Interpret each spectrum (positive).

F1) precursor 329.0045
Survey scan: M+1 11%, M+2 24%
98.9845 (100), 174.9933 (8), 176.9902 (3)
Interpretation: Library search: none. Candidate ion formulas, none certain: C6H11N4O8P2+ 0.09. RT = 9.6 min CE 30.

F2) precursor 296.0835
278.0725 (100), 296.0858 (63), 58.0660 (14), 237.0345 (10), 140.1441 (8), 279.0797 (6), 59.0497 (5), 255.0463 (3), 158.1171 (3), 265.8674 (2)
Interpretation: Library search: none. No confident formula. Small ions: 59.0497 C3H7O+. RT = 9.9 min CE 30.

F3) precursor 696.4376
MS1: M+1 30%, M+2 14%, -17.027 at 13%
89.0603 (100, C4H9O2+ from *CCOCCO), 133.0863 (54, C6H13O3+ from *CCOCCOCCO), 87.0448 (17, C4H7O2+), 177.1109 (7), 131.0710 (4, C6H11O3+), 73.0656 (4), 86.0969 (3), 134.0896 (3), 315.2274 (3), 283.0916 (3)
Interpretation: [M+NH4]+ of C30H62O16, probably HO-PEG15-OH, OCCOCCOCCOCCOCCOCCOCCOCCOCCOCCOCCOCCOCCOCCOCCO. Class: Organooxygen compounds. RT = 9.8 min CE 30.
Ranked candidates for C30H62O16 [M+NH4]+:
  HO-PEG15-OH, OCCOCCOCCOCCOCCOCCOCCOCCOCCOCCOCCOCCOCCOCCOCCO 88%
  other 12%

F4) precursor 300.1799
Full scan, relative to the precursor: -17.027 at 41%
179.1061 (100), 58.0660 (37), 89.0604 (30, C4H9O2+), 237.1484 (28), 140.1440 (20), 133.0865 (19, C6H13O3+), 123.0803 (18, C8H11O+), 95.0862 (17, C7H11+), 99.0443 (15, C5H7O2+), 97.0654 (15, C6H9O+)
Interpretation: Best ion formula, uncertain: C15H26NO5+. RT = 10.2 min CE 30.

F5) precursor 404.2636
97.0654 (100, C6H9O+), 71.0862 (100, C5H11+), 88.0762 (85), 115.0752 (77, C6H11O2+), 57.0709 (68, C4H9+), 169.0869 (58, C9H13O3+), 149.0231 (53, C8H5O3+), 101.0602 (49, C5H9O2+), 58.0659 (42), 85.1017 (41, C6H13+)
Interpretation: Best ion formula, uncertain: C20H38NO7+. RT = 9.8 min CE 30.

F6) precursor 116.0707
84.9603 (100), 70.0662 (89, C4H8N+), 88.0761 (59, C4H10NO+), 116.0708 (50, precursor), 72.0451 (33, C3H6NO+), 84.0453 (30, C4H6NO+), 56.0506 (14, C3H6N+), 71.0499 (9, C4H7O+), 69.0706 (7), 99.0443 (7, C5H7O2+)
Interpretation: Ion C5H10NO2+, likely [M+H]+ of C5H9NO2; structure open. RT = 9.4 min CE 30.

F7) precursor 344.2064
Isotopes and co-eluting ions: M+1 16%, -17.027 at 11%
89.0606 (100, C4H9O2+), 135.0803 (73, C9H11O+), 133.0866 (59, C6H13O3+), 123.0803 (23, C8H11O+), 169.0869 (20, C9H13O3+), 281.1366 (16), 129.0551 (16, C6H9O3+), 111.0443 (15, C6H7O2+), 88.0762 (14), 300.0440 (14)
Interpretation: Ion C17H30NO6+, likely [M+NH4]+ of C17H26O6; structure open. RT = 9.4 min CE 30.

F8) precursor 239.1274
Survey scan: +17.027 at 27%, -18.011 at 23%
163.0749 (100), 89.0604 (76, C4H9O2+), 105.0337 (74, C7H5O+), 179.1060 (68), 59.0502 (57, C3H7O+), 111.0443 (52, C6H7O2+), 193.1237 (51, C12H17O2+), 58.0659 (43), 175.1115 (39, C12H15O+), 81.0707 (36, C6H9+)
Interpretation: Ion C13H19O4+, likely [M+H]+ of C13H18O4; structure open. RT = 9.2 min CE 30.

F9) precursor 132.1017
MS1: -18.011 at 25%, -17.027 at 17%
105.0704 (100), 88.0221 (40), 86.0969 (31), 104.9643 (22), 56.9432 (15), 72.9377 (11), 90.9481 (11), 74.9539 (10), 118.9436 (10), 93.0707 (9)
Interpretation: Composition C6H14NO2+; not identified further. Much of the strong signal is not assigned to this ion. RT = 10.0 min CE 30.

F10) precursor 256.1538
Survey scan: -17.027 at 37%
161.0964 (100, C11H13O+), 95.0862 (36, C7H11+), 123.0803 (30, C8H11O+), 109.1013 (28, C8H13+), 83.0861 (26, C6H11+), 111.0809 (26, C7H11O+), 97.0654 (25, C6H9O+), 181.0865 (20, C10H13O3+), 89.0604 (17, C4H9O2+), 162.1000 (17)
Interpretation: Ion C13H22NO4+, likely [M+NH4]+ of C13H18O4; structure open. RT = 9.8 min CE 30.

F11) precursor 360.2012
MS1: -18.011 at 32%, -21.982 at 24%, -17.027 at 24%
88.0762 (100, C4H10NO+), 123.0803 (63, C8H11O+), 165.0927 (53), 109.0657 (52, C7H9O+), 141.0548 (50, C7H9O3+), 85.0288 (50, C4H5O2+), 179.1060 (49), 97.0654 (48, C6H9O+), 72.9597 (45), 111.0809 (45, C7H11O+)
Interpretation: Best ion formula, uncertain: C17H30NO7+. This scan alone may not settle the call. RT = 9.4 min CE 30.

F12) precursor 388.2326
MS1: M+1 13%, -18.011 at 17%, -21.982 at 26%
89.0603 (100, C4H9O2+), 133.0865 (71, C6H13O3+), 169.0865 (61, C9H13O3+), 88.0770 (43), 194.0818 (24, C10H12NO3+), 129.0551 (22, C6H9O3+), 97.0654 (21, C6H9O+), 113.0602 (19, C6H9O2+), 299.2814 (15), 123.0816 (14, C8H11O+)
Interpretation: Best ion formula, uncertain: C19H34NO7+. RT = 9.9 min CE 30.

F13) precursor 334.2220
217.0634 (100), 220.0416 (61), 113.0600 (53, C6H9O2+), 99.0450 (39, C5H7O2+), 211.1334 (38), 193.1237 (36), 239.1281 (35, C13H19O4+), 70.0662 (30), 221.1172 (27, C13H17O3+), 101.0602 (27, C5H9O2+)
Interpretation: Best ion formula, uncertain: C16H32NO6+. This spectrum alone may not be enough to confirm it. RT = 9.4 min CE 30.

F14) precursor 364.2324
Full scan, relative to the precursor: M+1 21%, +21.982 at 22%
152.0565 (100, C4H10NO5+), 115.0764 (71, C6H11O2+), 123.0803 (47, C8H11O+), 169.0869 (44, C9H13O3+), 101.0602 (35, C5H9O2+), 99.0452 (32, C5H7O2+), 97.0654 (29, C6H9O+), 58.0659 (27, C3H8N+), 139.0754 (24, C8H11O2+), 140.1424 (23)
Interpretation: Best ion formula, uncertain: C17H34NO7+. Another ion of the same compound would help confirm this. RT = 9.0 min CE 30.

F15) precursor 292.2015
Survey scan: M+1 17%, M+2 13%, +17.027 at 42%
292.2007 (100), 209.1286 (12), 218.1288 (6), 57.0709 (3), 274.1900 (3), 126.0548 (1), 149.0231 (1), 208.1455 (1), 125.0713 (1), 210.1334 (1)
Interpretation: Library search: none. No confident formula. Small ions: 125.0713 C6H9N2O+. RT = 9.8 min CE 30.

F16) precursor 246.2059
193.1237 (100), 151.1119 (87, C10H15O+), 133.1010 (75, C10H13+), 93.0707 (73, C7H9+), 183.9136 (70), 171.1025 (66), 109.0657 (65, C7H9O+), 125.0966 (58, C8H13O+), 86.0970 (54, C5H12N+), 147.1160 (52)
Interpretation: Best ion formula, uncertain: C13H28NO3+. RT = 9.8 min CE 30.

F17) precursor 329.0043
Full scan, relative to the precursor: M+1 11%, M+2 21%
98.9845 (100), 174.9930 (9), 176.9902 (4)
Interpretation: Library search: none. Candidate ion formulas, none certain: C6H11N4O8P2+ 0.34. RT = 10.2 min CE 30.

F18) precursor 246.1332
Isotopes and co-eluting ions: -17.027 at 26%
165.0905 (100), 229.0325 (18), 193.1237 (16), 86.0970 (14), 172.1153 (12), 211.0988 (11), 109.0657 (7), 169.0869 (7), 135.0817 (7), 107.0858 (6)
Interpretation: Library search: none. No confident formula. Small ions: 169.0869 C9H13O3+, 109.0657 C7H9O+, 107.0858 C8H11+, 86.0970 C5H12N+. RT = 9.0 min CE 30.

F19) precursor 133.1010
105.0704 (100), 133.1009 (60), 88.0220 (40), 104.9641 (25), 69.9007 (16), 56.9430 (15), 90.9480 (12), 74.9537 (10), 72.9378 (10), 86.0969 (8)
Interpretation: Composition C10H13+; not identified further. RT = 9.2 min CE 30.

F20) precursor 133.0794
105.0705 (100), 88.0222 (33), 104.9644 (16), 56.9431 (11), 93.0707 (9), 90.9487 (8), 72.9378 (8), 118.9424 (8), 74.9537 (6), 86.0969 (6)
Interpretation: Best ion formula, uncertain: C5H13N2S+. Much of the strong signal is not assigned to this ion. RT = 9.9 min CE 30.

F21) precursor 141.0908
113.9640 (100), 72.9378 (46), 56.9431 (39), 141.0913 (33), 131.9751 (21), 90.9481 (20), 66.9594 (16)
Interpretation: Ion C8H13O2+, likely [M+H]+ of C8H12O2; structure open. Much of the strong signal is not assigned to this ion. RT = 9.2 min CE 30.

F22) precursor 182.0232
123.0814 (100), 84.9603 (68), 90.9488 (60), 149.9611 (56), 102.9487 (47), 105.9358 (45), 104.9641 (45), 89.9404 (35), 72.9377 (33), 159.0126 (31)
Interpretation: Likely inorganic or metal-containing ion. RT = 9.9 min CE 30.

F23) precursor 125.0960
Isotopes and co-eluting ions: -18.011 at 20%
125.0965 (100, precursor), 69.0342 (54, C4H5O+), 84.9605 (38), 107.0858 (14, C8H11+), 83.0502 (7, C5H7O+), 55.0187 (7, C3H3O+), 111.0232 (6), 97.0654 (5, C6H9O+), 96.0449 (5)
Interpretation: Ion C8H13O+, likely [M+H]+ of C8H12O; structure open. RT = 9.8 min CE 30.
Ranked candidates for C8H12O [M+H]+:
  3,5-Dimethyl-2-cyclohexen-1-one, CC1=CC(=O)CC(C)C1 13%
  2-methylhepta-2,5-dien-4-one, CC=CC(=O)C=C(C)C 12%
  3,6-dimethylcyclohex-2-en-1-one, CC1=CC(=O)C(C)CC1 4%
  other 71%

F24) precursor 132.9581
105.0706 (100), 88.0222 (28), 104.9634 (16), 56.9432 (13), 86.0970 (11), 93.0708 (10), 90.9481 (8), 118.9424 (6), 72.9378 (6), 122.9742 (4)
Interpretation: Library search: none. No confident formula. The spectrum may be mixed. RT = 10.1 min CE 30.

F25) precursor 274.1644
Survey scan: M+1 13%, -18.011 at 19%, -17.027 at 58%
193.1237 (100, C12H17O2+), 179.1060 (83), 113.0602 (65, C6H9O2+), 239.1281 (62, C13H19O4+), 211.1337 (56, C12H19O3+), 221.1172 (56, C13H17O3+), 95.0862 (49, C7H11+), 101.0602 (49, C5H9O2+), 111.0809 (48, C7H11O+), 165.0907 (38, C10H13O2+)
Interpretation: Ion C13H24NO5+, likely [M+NH4]+ of C13H20O5; structure open. RT = 9.0 min CE 30.

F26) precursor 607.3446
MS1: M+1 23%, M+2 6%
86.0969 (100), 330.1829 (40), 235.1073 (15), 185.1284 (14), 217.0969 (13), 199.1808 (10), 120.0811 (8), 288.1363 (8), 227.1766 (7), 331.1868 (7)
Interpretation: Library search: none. No confident formula. Small ions: 120.0811 C8H10N+, 86.0969 C5H12N+. RT = 10.1 min CE 30.

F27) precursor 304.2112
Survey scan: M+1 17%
111.1176 (100, C8H15+), 169.0869 (87), 88.0762 (65, C4H10NO+), 123.0816 (44, C8H11O+), 113.0602 (41, C6H9O2+), 97.0654 (36, C6H9O+), 127.0758 (35, C7H11O2+), 261.1454 (33), 159.0643 (30), 58.0663 (29, C3H8N+)
Interpretation: Best ion formula, uncertain: C15H30NO5+. This scan alone may not settle the call. RT = 9.7 min CE 30.

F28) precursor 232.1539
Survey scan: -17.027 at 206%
215.1285 (100, C11H19O4+), 174.1288 (59), 169.1221 (35, C10H17O2+), 133.1008 (32, C10H13+), 151.1114 (31, C10H15O+), 197.1173 (22, C11H17O3+), 165.0907 (21, C10H13O2+), 109.1013 (20, C8H13+), 179.1060 (18), 137.0963 (14, C9H13O+)
Interpretation: Ion C11H22NO4+, likely [M+NH4]+ of C11H18O4; structure open. This scan alone may not settle the call. RT = 9.9 min CE 30.

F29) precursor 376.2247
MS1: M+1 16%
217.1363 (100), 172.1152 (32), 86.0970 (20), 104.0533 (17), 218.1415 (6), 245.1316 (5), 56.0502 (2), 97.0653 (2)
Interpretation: Ion C17H34N3O4S+, likely [M+H]+ of C17H33N3O4S; structure open. RT = 9.0 min CE 30.

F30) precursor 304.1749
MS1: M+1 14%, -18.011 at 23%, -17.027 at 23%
111.1176 (100, C8H15+), 70.9761 (95), 141.0913 (78, C8H13O2+), 251.1284 (51, C14H19O4+), 223.1329 (47, C13H19O3+), 109.0657 (46, C7H9O+), 113.0602 (45, C6H9O2+), 123.0803 (43, C8H11O+), 58.0659 (39, C3H8N+), 167.1067 (37, C10H15O2+)
Interpretation: Best ion formula, uncertain: C14H26NO6+. RT = 10.1 min CE 30.

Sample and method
Sample origin: Homo sapiens
Acquired on: Agilent 6545 QTOF
Material: breast cancer cells
Extract: 80% methanol
Genotype: KDM2B knockdown (shKDM2B)
Strain: MDA-MB-231
Sample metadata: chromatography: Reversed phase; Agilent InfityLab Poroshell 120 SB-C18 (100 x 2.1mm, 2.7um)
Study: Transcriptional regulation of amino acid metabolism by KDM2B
